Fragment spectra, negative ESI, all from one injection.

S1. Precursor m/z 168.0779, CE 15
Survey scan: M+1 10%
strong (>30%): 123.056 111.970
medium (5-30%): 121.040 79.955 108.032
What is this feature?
Likely formula C7H11N3O2 ([M-H]-, ion C7H10N3O2-). Retention 0.8 min.
Annotated peaks: 121.040 C6H5N2O- loss of CH5NO; 123.056 C6H7N2O- loss of CH3NO
Chance of each structure for C7H11N3O2 [M-H]-: Ipronidazole, CC(C)c1ncc([N+](=O)[O-])n1C 0.37; Cc1c(NO)cc(N)c(O)c1N (in silico) 0.03; something else 0.60

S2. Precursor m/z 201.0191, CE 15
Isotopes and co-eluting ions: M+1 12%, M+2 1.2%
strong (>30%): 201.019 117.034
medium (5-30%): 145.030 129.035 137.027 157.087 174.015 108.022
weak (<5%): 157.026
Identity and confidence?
Tentatively Bergaptol, O=c1ccc2c(O)c3ccoc3cc2o1 (C11H6O4, [M-H]-). Retention 3.6 min.
Annotated peaks: 117.034 C8H5O- loss of C3O3; 129.035 C9H5O- loss of C2O3; 145.030 C9H5O2- loss of C2O2; 201.019 C11H5O4- (precursor)
Chance of each structure for C11H6O4 [M-H]-: Bergaptol, O=c1ccc2c(O)c3ccoc3cc2o1 0.52; Isobergaptol, O=c1ccc2c(O)cc3occc3c2o1 0.04; 4-hydroxyfuro[3,2-g]chromen-5-one, O=c1ccoc2cc3occc3c(O)c12 (in silico) 0.03; something else 0.41

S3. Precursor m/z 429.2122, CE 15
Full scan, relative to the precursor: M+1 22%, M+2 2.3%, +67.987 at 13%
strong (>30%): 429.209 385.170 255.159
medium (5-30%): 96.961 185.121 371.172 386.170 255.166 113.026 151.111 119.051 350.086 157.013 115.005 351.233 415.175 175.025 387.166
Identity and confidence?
Neutral losses: C3H6 to 387.166. Retention 3.9 min.

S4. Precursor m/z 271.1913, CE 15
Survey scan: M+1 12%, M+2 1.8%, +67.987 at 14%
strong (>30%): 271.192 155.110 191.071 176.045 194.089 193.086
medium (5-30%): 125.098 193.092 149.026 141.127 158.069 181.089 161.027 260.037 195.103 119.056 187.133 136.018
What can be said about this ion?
Tentative composition C15H27O4-. Some main peaks are unassigned, so the spectrum may be mixed. Retention 3.9 min.

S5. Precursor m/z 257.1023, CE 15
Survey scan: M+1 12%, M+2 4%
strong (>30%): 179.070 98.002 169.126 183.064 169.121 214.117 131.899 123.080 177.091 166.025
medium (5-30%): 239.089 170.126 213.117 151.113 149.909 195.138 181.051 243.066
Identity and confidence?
Tentative composition C12H17O6-. Some main peaks are unassigned, so the spectrum may be mixed. Retention 4.4 min.

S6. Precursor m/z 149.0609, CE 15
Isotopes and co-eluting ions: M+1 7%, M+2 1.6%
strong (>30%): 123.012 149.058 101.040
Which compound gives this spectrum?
Tentative composition C9H9O2-. May be an in-source fragment. Retention 5.2 min.

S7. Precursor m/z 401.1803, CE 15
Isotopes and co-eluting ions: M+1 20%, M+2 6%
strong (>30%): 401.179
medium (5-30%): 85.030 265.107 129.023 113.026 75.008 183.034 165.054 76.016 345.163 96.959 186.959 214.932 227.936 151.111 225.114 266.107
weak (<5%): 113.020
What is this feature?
Unassigned. Retention 5.2 min.

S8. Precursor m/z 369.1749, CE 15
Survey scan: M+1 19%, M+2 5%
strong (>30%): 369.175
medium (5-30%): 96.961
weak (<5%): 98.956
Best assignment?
[M-H]- of C19H30O5S, probably epiandrosterone sulfate, CC12CCC3C(CCC4CC(OS(=O)(=O)O)CCC43C)C1CCC2=O. Retention 7.2 min.
Annotated peaks: 96.961 HO4S- hydrogen sulfate; 369.175 C19H29O5S- (precursor)
Chance of each structure for C19H30O5S [M-H]-: epiandrosterone sulfate, CC12CCC3C(CCC4CC(OS(=O)(=O)O)CCC43C)C1CCC2=O 0.78; 4-androsten-3beta,17beta-diol 17-sulfate, CC12CCC(O)C=C1CCC1C2CCC2(C)C(OS(=O)(=O)O)CCC12 0.05; something else 0.17

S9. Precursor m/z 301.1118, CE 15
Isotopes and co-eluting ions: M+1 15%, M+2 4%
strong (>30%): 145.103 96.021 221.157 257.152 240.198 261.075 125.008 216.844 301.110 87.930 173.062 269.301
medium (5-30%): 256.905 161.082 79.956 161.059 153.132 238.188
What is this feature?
Neutral losses: SO3 to 221.157. Candidate ion formulas, none certain: C14H21O5S- (35% of fragment height). Retention 7.3 min.

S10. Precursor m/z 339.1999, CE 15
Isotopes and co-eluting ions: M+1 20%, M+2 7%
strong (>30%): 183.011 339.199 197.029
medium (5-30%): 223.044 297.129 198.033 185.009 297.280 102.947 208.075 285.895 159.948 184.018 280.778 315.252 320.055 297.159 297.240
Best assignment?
Likely formula C19H32O3S ([M-H]-, ion C19H31O3S-). Retention 9.0 min.
Annotated peaks: 183.011 C8H7O3S- loss of C11H24; 197.029 C9H9O3S- loss of C10H22; 339.199 C19H31O3S- (precursor)
Chance of each structure for C19H32O3S [M-H]-: 4-tridecylbenzenesulfonic acid, CCCCCCCCCCCCCc1ccc(S(=O)(=O)O)cc1 0.35; something else 0.65

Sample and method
Instrument: Waters SYNAPT G2-S
